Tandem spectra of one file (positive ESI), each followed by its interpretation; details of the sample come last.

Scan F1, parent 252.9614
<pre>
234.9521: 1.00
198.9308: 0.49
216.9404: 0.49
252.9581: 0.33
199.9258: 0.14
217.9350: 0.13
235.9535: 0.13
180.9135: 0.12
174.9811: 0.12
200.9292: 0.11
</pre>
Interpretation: Reads as inorganic or metal-containing ion. tR 0.6 min.

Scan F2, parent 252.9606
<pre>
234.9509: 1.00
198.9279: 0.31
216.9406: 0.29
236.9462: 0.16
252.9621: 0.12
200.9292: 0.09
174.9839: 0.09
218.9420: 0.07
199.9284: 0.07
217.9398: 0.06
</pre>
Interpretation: Reads as inorganic or metal-containing ion. tR 1.2 min.

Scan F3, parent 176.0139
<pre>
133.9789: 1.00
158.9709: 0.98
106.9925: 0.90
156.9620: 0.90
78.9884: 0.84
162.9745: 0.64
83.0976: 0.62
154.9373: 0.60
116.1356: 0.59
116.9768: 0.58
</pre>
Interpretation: Reads as inorganic or metal-containing ion. tR 1.4 min.

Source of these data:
MS platform: maXis
Method: C18 reversed phase, positive mode, maXis Impact
Run type: blank
Study: Metabolome vs Metagenome Project
